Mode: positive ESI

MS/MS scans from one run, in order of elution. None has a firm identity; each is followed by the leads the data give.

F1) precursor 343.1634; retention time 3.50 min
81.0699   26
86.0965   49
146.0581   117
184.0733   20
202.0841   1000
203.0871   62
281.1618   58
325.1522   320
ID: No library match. Tentative formulas, best first: C17H24N2NaO4+ 0.09. Precursor loses H2O to 325.1522.

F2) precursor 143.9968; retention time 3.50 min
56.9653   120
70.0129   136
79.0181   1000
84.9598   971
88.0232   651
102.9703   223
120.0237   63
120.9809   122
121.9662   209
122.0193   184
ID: Reads as inorganic or metal-containing ion. This scan alone may not settle the call. Confidence 0.78.

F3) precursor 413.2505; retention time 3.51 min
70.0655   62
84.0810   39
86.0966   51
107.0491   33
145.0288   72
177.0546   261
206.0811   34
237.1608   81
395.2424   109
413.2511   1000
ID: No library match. Formula: undetermined. Low-mass fragments fit 107.0491 C7H7O+, 86.0966 C5H12N+, 84.0810 C5H10N+, 70.0655 C4H8N+. Often a marker: 86.0966 (leucine or isoleucine immonium), 84.0810 (lysine or pipecolate immonium), 70.0655 (proline immonium); isomers are possible.

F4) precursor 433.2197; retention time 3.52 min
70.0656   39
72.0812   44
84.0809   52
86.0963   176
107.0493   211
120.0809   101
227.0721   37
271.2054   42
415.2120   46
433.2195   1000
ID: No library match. Formula: undetermined. Low-mass fragments fit 120.0809 C8H10N+, 107.0493 C7H7O+, 86.0963 C5H12N+, 84.0809 C5H10N+, 72.0812 C4H10N+, 70.0656 C4H8N+. Often a marker: 120.0809 (phenylalanine immonium), 86.0963 (leucine or isoleucine immonium), 84.0809 (lysine or pipecolate immonium); isomers are possible.

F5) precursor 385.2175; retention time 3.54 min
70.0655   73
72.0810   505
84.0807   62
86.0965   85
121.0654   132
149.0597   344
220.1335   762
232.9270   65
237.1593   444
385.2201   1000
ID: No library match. Tentative formulas, best first: C15H33N2O9+ 0.09. Low-mass fragments fit 121.0654 C8H9O+, 86.0965 C5H12N+, 84.0807 C5H10N+, 72.0810 C4H10N+, 70.0655 C4H8N+.

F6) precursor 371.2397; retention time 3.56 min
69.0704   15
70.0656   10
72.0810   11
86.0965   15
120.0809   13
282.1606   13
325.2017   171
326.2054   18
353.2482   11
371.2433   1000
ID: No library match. Formula: undetermined. Low-mass fragments fit 120.0809 C8H10N+, 86.0965 C5H12N+, 72.0810 C4H10N+, 70.0656 C4H8N+, 69.0704 C5H9+.

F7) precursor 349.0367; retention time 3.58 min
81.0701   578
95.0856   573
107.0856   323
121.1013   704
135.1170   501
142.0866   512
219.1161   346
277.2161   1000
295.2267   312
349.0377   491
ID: The ion is C12H14KN4O4S+. Class: Benzene and substituted derivatives. This ion alone may not settle the call. Confidence 0.97.
Assigned peaks: 349.0377: C12H14KN4O4S+ (precursor); 142.0866: C7H12NO2+; 121.1013: C9H13+; 107.0856: C8H11+; 95.0856: C7H11+; 81.0701: C6H9+

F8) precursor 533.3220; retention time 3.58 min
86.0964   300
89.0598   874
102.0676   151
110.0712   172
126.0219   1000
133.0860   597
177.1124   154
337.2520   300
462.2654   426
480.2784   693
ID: Likely taurohyocholic acid, CC(CCC(=O)NCCS(=O)(=O)O)C1CCC2C3C(O)C(O)C4CC(O)CCC4(C)C3CCC12C or a close isomer (C26H45NO7S, [M+NH4]+). Class: Steroids and steroid derivatives. Confidence 0.70.
Structure candidates for C26H45NO7S [M+NH4]+, most likely first: taurohyocholic acid, CC(CCC(=O)NCCS(=O)(=O)O)C1CCC2C3C(O)C(O)C4CC(O)CCC4(C)C3CCC12C, p=11%; CC(CCC(=O)NCCS(=O)(=O)O)C1CCC2C3(O)CCC4CC(O)CCC4(C)C3CC(O)C12C, p=9%; other, p=80%
Assigned peaks: 480.2784: C26H42NO5S+ (2 H2O + NH3 lost); 126.0219: C2H8NO3S+; 86.0964: C5H12N+

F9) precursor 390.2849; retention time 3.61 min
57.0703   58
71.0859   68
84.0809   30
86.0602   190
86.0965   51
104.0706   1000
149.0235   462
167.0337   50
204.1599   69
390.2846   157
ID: Tentative composition C20H40NO6+. This scan alone may not settle the call. Confidence 0.70.
Assigned peaks: 390.2846: C20H40NO6+ (precursor); 204.1599: C10H22NO3+; 167.0337: C8H7O4+; 149.0235: C8H5O3+; 71.0859: C5H11+; 57.0703: C4H9+

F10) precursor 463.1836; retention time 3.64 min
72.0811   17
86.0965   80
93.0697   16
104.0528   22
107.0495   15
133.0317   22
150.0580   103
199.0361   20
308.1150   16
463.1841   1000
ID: The ion is C24H28N2NaO6+. Class: Cinnamic acids and derivatives. This ion alone may not settle the call. Confidence 0.98.
Assigned peaks: 463.1841: C24H28N2NaO6+ (precursor); 308.1150: C18H16N2O3+•; 199.0361: C10H8NaO3+; 107.0495: C7H7O+; 93.0697: C7H9+; 86.0965: C5H12N+; 72.0811: C4H10N+

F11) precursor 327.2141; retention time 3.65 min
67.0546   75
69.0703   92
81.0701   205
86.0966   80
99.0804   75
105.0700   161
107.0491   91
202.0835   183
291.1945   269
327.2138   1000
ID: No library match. Formula: undetermined. Precursor loses 2 H2O to 291.1945. Low-mass fragments fit 107.0491 C7H7O+, 105.0700 C8H9+, 99.0804 C6H11O+, 86.0966 C5H12N+, 81.0701 C6H9+, 69.0703 C5H9+, 67.0546 C5H7+. Often a marker: 86.0966 (leucine or isoleucine immonium); isomers are possible.

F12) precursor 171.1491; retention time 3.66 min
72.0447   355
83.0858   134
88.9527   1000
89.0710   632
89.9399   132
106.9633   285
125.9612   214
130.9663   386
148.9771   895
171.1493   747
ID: Ion C9H19N2O+, likely [M+H]+ of C9H18N2O; structure open. Much of the strong signal is not assigned to this ion.

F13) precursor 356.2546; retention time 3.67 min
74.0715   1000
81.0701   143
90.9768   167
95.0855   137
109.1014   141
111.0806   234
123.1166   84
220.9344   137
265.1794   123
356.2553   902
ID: Ion C18H34N3O4+, likely [M+H]+ of C18H33N3O4; structure open. This scan alone may not settle the call. Confidence 0.80.
Assigned peaks: 356.2553: C18H34N3O4+ (precursor); 265.1794: C16H25O3+ (C2H9N3O lost); 123.1166: C9H15+; 111.0806: C7H11O+; 109.1014: C8H13+; 95.0855: C7H11+; 81.0701: C6H9+

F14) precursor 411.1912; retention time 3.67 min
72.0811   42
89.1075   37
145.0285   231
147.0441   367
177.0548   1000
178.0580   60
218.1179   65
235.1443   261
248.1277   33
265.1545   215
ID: [M+H]+ of C23H26N2O5, probably COc1cc(C=CC(=O)NCCCCNC(=O)C=Cc2ccc(O)cc2)ccc1O. Class: Cinnamic acids and derivatives. Confidence 0.72.
Structure candidates for C23H26N2O5 [M+H]+, most likely first: COc1cc(C=CC(=O)NCCCCNC(=O)C=Cc2ccc(O)cc2)ccc1O, p=72%; Coumaroyl feruloylputrescine, COc1cc(C=CC(=O)N(CCCCN)C(=O)C=Cc2ccc(O)cc2)ccc1O, p=4%; other, p=24%
Assigned peaks: 265.1545: C14H21N2O3+; 235.1443: C13H19N2O2+ from *NCCCCNC(=O)C=Cc1ccc(O)cc1; 218.1179: C13H16NO2+ from *CCCCNC(=O)C=Cc1ccc(O)cc1; 177.0548: C10H9O3+ feruloyl acylium; 147.0441: C9H7O2+ coumaroyl acylium; 145.0285: C9H5O2+; 72.0811: C4H10N+

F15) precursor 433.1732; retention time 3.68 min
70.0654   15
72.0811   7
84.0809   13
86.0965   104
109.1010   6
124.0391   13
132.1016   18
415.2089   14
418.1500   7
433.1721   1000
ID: Tentatively COc1cc(C=CC(=O)NCCCCNC(=O)C=Cc2ccc(O)cc2)ccc1O (C23H26N2O5, [M+Na]+). Class: Cinnamic acids and derivatives. This ion alone may not settle the call. Confidence 0.66.
Assigned peaks: 433.1721: C23H26N2NaO5+ (precursor); 132.1016: C6H14NO2+; 124.0391: C6H6NO2+; 109.1010: C8H13+; 86.0965: C5H12N+; 84.0809: C5H10N+; 72.0811: C4H10N+; 70.0654: C4H8N+

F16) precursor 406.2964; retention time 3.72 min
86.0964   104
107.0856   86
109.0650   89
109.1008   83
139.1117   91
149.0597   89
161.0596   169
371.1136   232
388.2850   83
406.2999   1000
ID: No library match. Formula: undetermined. Low-mass fragments fit 139.1117 C9H15O+, 109.1008 C8H13+, 109.0650 C7H9O+, 107.0856 C8H11+, 86.0964 C5H12N+. Often a marker: 86.0964 (leucine or isoleucine immonium); isomers are possible.

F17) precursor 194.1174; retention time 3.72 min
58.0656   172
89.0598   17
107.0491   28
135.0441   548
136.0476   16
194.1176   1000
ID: Tentatively (4-carboxyphenyl)methyl-trimethylazanium, C[N+](C)(C)Cc1ccc(C(=O)O)cc1 (C11H16NO2, [M]+). Confidence 0.58.
Structure candidates for C11H16NO2 [M]+, most likely first: (4-carboxyphenyl)methyl-trimethylazanium, C[N+](C)(C)Cc1ccc(C(=O)O)cc1, p=58%; (3-carboxyphenyl)methyl-trimethylazanium, C[N+](C)(C)Cc1cccc(C(=O)O)c1, p=6%; other, p=36%
Assigned peaks: 194.1176: C11H16NO2+ (precursor); 135.0441: C8H7O2+ (C3H9N lost); 107.0491: C7H7O+ (C4H9NO lost); 58.0656: C3H8N+

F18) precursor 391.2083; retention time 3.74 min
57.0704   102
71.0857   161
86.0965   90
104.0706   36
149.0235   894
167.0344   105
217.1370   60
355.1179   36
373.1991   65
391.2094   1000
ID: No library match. Formula: undetermined. Low-mass fragments fit 86.0965 C5H12N+, 71.0857 C5H11+, 57.0704 C4H9+.

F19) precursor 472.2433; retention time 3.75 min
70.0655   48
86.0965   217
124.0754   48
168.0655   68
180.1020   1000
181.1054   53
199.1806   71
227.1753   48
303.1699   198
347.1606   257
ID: Tentative composition C25H34N3O6+. This ion alone may not settle the call. Confidence 0.71.
Assigned peaks: 347.1606: C18H23N2O5+; 303.1699: C17H23N2O3+; 227.1753: C12H23N2O2+; 199.1806: C11H23N2O+; 180.1020: C10H14NO2+; 168.0655: C8H10NO3+; 124.0754: C7H10NO+; 86.0965: C5H12N+; 70.0655: C4H8N+

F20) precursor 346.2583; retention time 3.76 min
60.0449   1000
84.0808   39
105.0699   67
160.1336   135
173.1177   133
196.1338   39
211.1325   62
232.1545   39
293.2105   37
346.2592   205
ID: Tentative composition C18H36NO5+. This scan alone may not settle the call. Confidence 0.73.
Assigned peaks: 346.2592: C18H36NO5+ (precursor); 173.1177: C9H17O3+; 160.1336: C8H18NO2+; 105.0699: C8H9+; 60.0449: C2H6NO+

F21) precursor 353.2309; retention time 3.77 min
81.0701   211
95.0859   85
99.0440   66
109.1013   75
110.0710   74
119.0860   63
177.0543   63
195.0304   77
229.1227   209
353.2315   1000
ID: The ion is C20H33O5+. This scan alone may not settle the call.

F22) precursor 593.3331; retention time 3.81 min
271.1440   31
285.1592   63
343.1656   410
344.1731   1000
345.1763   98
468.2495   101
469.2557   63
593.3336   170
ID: Ion C33H45N4O6+, likely [M+H]+ of C33H44N4O6; structure open. Class: Tetrapyrroles and derivatives. Confidence 0.74.
Structure candidates for C33H44N4O6 [M+H]+, most likely first: CCC1=C(C)C(Cc2[nH]c(C=C3N=C(CC4NC(=O)C(C)C4CC)C(C)=C3CCC(=O)O)c(CCC(=O)O)c2C)NC1=O (in silico), p=16%; other, p=84%
Assigned peaks: 593.3336: C33H45N4O6+ (precursor); 468.2495: C26H34N3O5+; 344.1731: C19H24N2O4+•; 343.1656: C19H23N2O4+; 285.1592: C17H21N2O2+

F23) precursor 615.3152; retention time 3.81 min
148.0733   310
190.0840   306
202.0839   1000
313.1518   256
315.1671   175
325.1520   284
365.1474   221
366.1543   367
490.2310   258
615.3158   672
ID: Tentatively Urobilinogen, CCC1=C(C)C(Cc2[nH]c(Cc3[nH]c(CC4NC(=O)C(C)=C4CC)c(C)c3CCC(=O)O)c(CCC(=O)O)c2C)NC1=O (C33H44N4O6, [M+Na]+). Confidence 0.64.
Structure candidates for C33H44N4O6 [M+Na]+, most likely first: Urobilinogen, CCC1=C(C)C(Cc2[nH]c(Cc3[nH]c(CC4NC(=O)C(C)=C4CC)c(C)c3CCC(=O)O)c(CCC(=O)O)c2C)NC1=O, p=64%; CCC1=C(C)C(Cc2[nH]c(Cc3[nH]c(CC4NC(=O)C(CC)=C4C)c(C)c3CCC(=O)O)c(CCC(=O)O)c2C)NC1=O, p=4%; other, p=32%
Assigned peaks: 615.3158: C33H44N4NaO6+ (precursor); 490.2310: C26H33N3NaO5+; 202.0839: C10H13NNaO2+; 190.0840: C9H13NNaO2+; 148.0733: C7H11NNaO+

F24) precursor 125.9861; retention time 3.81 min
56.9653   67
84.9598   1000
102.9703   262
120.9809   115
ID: Reads as calcium adduct ion (CaC3H4NO2+). Confidence 0.65.

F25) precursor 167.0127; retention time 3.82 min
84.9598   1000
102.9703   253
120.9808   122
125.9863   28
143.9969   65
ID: Reads as inorganic or metal-containing ion. Confidence 0.80.

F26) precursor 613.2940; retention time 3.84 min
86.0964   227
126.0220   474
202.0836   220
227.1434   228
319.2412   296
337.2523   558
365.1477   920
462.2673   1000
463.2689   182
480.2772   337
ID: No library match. Tentative formulas, best first: C33H45N2O7S+ 0.19. Low-mass fragments fit 86.0964 C5H12N+. Often a marker: 86.0964 (leucine or isoleucine immonium); isomers are possible.

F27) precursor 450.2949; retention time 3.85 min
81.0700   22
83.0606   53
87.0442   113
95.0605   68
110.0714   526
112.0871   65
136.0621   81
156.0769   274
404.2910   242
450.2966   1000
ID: Ion C24H40N3O5+, likely [M+H]+ of C24H39N3O5; structure open. Class: Carboxylic acids and derivatives. Confidence 0.75.
Assigned peaks: 450.2966: C24H40N3O5+ (precursor); 404.2910: C23H38N3O3+ (CH2O2 lost); 156.0769: C6H10N3O2+; 112.0871: C5H10N3+; 110.0714: C5H8N3+; 95.0605: C5H7N2+; 87.0442: C4H7O2+; 83.0606: C4H7N2+; 81.0700: C6H9+

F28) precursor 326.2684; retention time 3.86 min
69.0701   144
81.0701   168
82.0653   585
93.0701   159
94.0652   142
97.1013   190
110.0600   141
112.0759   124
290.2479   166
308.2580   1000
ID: A weak lead: SPB 19:3;O3, C19H35NO3, [M+H]+. Confidence 0.74.
Assigned peaks: 308.2580: C19H34NO2+ (H2O lost); 290.2479: C19H32NO+ (2 H2O lost); 112.0759: C6H10NO+; 110.0600: C6H8NO+; 97.1013: C7H13+; 94.0652: C6H8N+; 93.0701: C7H9+; 82.0653: C5H8N+; 81.0701: C6H9+; 69.0701: C5H9+

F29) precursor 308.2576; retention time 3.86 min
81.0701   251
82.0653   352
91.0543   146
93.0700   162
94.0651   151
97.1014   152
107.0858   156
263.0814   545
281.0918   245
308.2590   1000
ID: The ion is C19H34NO2+. This scan alone may not settle the call. Confidence 0.91.
Assigned peaks: 308.2590: C19H34NO2+ (precursor); 107.0858: C8H11+; 97.1014: C7H13+; 93.0700: C7H9+; 91.0543: C7H7+; 81.0701: C6H9+

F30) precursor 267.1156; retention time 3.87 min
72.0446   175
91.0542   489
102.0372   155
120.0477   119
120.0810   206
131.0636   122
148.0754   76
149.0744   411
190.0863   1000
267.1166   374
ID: Tentatively 3-[(2-phenylacetyl)amino]-N-(2-sulfanylethyl)propanamide, O=C(CCNC(=O)Cc1ccccc1)NCCS (C13H18N2O2S, [M+H]+). Confidence 0.65.
Structure candidates for C13H18N2O2S [M+H]+, most likely first: 3-[(2-phenylacetyl)amino]-N-(2-sulfanylethyl)propanamide, O=C(CCNC(=O)Cc1ccccc1)NCCS, p=65%; other, p=35%
Assigned peaks: 267.1166: C13H19N2O2S+ (precursor); 190.0863: C11H12NO2+ (C2H7NS lost); 149.0744: C5H13N2OS+; 148.0754: C9H10NO+; 131.0636: C5H11N2S+; 120.0810: C8H10N+; 120.0477: C4H10NOS+; 102.0372: C4H8NS+; 91.0542: C7H7+; 72.0446: C3H6NO+

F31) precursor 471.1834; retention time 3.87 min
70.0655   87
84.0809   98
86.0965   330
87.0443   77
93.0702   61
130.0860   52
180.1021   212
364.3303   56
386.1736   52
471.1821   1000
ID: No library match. Formula: undetermined. Low-mass fragments fit 93.0702 C7H9+, 87.0443 C4H7O2+, 86.0965 C5H12N+, 84.0809 C5H10N+, 70.0655 C4H8N+. Often a marker: 86.0965 (leucine or isoleucine immonium), 84.0809 (lysine or pipecolate immonium), 70.0655 (proline immonium); isomers are possible.

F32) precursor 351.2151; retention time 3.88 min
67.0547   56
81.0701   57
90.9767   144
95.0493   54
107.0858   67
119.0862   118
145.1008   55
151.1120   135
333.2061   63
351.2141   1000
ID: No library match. Formula: undetermined. Precursor loses H2O to 333.2061. Low-mass fragments fit 151.1120 C10H15O+, 145.1008 C11H13+, 119.0862 C9H11+, 107.0858 C8H11+, 95.0493 C6H7O+, 81.0701 C6H9+, 67.0547 C5H7+.

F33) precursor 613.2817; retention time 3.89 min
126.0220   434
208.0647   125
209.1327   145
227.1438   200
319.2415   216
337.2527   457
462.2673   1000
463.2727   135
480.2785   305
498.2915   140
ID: The ion is C26H49N2O10S2+. Class: Steroids and steroid derivatives. Confidence 0.99.
Assigned peaks: 498.2915: C23H48NO6S2+; 480.2785: C22H42NO10+; 227.1438: C16H19O+; 208.0647: C7H14NO4S+; 126.0220: C2H8NO3S+

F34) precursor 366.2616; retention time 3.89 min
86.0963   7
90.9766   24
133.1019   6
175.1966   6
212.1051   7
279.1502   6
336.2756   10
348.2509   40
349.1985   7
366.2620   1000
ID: Tentative composition C19H37NNaO4+. This scan alone may not settle the call. Confidence 0.72.
Assigned peaks: 366.2620: C19H37NNaO4+ (precursor); 348.2509: C19H35NNaO3+ (H2O lost); 133.1019: C10H13+; 86.0963: C5H12N+
